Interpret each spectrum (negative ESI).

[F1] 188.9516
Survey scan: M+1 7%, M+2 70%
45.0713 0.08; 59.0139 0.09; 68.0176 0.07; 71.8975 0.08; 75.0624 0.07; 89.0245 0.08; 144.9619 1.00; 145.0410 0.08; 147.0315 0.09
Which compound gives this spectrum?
Likely formula C7H4Cl2O2 ([M-H]-, ion C7H3Cl2O2-). This scan alone may not settle the call. Retention time: 218 s. Energy setting: 77.
Possible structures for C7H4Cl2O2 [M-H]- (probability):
  44% 2,4-Dichlorobenzoic acid, O=C(O)c1ccc(Cl)cc1Cl
  9% 3,4-dichlorobenzoic acid, O=C(O)c1ccc(Cl)c(Cl)c1
  9% 2,5-dichlorobenzoic acid, O=C(O)c1cc(Cl)ccc1Cl
  38% other
Annotated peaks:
  144.9619: C6H3Cl2- (loss of CO2)

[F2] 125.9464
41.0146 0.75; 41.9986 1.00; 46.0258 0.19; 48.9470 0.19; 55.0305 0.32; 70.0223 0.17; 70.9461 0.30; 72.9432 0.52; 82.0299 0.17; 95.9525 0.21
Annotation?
No confident match or formula. Retention time: 218 s. Energy setting: 77.

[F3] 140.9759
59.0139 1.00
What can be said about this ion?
Reads as inorganic or metal-containing ion. This scan alone may not settle the call. The spectrum may be mixed. Retention time: 218 s. Energy setting: 77.

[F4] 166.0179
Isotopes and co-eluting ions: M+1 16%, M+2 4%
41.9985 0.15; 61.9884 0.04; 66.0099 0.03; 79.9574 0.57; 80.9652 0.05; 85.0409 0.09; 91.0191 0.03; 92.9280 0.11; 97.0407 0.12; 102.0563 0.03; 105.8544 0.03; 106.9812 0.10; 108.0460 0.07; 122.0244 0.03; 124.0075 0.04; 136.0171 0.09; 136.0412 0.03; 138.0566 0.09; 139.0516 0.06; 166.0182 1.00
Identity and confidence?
Small ions: 102.0563 C4H8NO2-. Retention time: 219 s. Energy setting: 77.

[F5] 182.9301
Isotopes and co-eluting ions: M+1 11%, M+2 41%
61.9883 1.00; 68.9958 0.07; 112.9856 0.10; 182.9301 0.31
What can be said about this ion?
Reads as inorganic or metal-containing ion. Retention time: 219 s. Energy setting: 77.

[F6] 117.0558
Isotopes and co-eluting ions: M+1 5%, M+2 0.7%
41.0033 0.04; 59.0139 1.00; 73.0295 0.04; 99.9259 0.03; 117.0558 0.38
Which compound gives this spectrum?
Tentatively 3-hydroxyisovaleric acid, CC(C)(O)CC(=O)O (C5H10O3, [M-H]-). Retention time: 219 s. Energy setting: 77.
Possible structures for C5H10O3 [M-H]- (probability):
  68% 3-hydroxyisovaleric acid, CC(C)(O)CC(=O)O
  5% 3-hydroxypentanoic acid, CCC(O)CC(=O)O
  27% other
Annotated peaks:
  41.0033: C2HO- (loss of C3H8O2)
  59.0139: C2H3O2- (loss of C3H6O)
  73.0295: C3H5O2- (loss of C2H4O)
  117.0558: C5H9O3- precursor

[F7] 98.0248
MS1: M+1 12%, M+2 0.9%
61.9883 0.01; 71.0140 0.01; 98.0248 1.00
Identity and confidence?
Composition C4H4NO2-; not identified further. Retention time: 220 s. Energy setting: 77.

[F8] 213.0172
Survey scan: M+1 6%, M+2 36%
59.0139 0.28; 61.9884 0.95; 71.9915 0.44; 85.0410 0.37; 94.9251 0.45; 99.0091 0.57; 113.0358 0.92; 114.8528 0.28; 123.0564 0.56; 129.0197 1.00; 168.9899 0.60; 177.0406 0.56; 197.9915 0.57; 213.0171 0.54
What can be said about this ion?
Composition C6H10ClO6-; not identified further. This scan alone may not settle the call. Retention time: 221 s. Energy setting: 77.

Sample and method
Sample origin: Mus musculus
Acquired on: Thermo orbitrap exploris 240
Preparation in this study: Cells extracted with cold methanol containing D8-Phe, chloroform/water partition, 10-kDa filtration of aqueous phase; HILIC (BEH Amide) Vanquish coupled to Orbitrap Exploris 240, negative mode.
Study design: Differentiated mouse brown adipocytes, control (empty vector) and MBC knockout, were traced with 13C-labelled branched-chain amino acids (Leu, Ile, Val) to follow carbon flux. Cells were collected at 2, 6 and 24 h after switching to the tracer medium, with unlabeled control cells.
Material: differentiated brown adipocytes
Genotype: MBC knockout
Time: 2 h
Treatment: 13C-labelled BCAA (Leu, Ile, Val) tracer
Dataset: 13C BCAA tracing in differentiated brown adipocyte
